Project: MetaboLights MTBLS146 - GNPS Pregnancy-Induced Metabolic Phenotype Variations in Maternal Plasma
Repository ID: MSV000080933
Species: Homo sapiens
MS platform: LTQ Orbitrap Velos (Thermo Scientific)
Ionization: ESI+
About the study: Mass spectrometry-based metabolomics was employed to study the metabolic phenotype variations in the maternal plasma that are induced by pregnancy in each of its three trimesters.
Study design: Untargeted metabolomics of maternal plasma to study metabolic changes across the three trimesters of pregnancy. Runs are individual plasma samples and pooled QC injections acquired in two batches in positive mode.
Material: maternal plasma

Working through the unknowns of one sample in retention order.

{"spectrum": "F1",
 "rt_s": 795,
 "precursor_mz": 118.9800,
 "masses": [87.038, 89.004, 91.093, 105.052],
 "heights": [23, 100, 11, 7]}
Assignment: Reads as inorganic or metal-containing ion. This scan alone may not settle the call.

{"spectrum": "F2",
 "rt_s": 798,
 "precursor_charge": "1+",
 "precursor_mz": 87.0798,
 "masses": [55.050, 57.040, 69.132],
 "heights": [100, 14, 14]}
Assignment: Ion formula probably C5H11O+. This scan alone may not settle the call. Some main peaks are unassigned, so the spectrum may be mixed.

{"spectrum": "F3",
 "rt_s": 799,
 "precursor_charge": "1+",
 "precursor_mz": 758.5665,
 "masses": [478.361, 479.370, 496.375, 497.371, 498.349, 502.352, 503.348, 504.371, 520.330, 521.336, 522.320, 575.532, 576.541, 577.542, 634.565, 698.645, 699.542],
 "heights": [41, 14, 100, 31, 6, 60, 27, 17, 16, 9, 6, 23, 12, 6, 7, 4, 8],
 "annotation": ["C25H53NO5P+", "C29H51O5+", "C25H55NO6P+", "", "", "C23H53NO8P+", "C27H52O6P+", "", "", "", "C25H49NO8P+", "", "", "", "", "", ""]}
Assignment: Ion formula probably C42H81NO8P+. This scan alone may not settle the call.

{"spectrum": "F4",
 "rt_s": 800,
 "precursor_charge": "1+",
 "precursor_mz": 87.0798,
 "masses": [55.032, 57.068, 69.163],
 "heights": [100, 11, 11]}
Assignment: The ion is C5H11O+. This scan alone may not settle the call. Some main peaks are unassigned, so the spectrum may be mixed.

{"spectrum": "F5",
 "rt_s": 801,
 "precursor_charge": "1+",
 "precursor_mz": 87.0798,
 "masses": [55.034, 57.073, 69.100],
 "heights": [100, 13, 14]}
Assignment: The ion is C5H11O+. This scan alone may not settle the call. Some main peaks are unassigned, so the spectrum may be mixed.

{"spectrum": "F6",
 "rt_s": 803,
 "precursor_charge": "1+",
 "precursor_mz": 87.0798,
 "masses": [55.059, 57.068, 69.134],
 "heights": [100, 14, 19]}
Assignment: Ion formula probably C5H11O+. This scan alone may not settle the call. Some main peaks are unassigned, so the spectrum may be mixed.

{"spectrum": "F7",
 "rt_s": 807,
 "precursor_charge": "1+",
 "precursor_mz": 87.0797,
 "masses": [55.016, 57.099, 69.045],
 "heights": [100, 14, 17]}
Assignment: Ion formula probably C5H11O+. This scan alone may not settle the call. Some main peaks are unassigned, so the spectrum may be mixed.

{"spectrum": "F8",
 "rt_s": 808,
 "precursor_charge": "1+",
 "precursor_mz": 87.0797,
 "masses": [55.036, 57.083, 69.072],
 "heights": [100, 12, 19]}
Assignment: Ion formula probably C5H11O+. This scan alone may not settle the call. Some main peaks are unassigned, so the spectrum may be mixed.
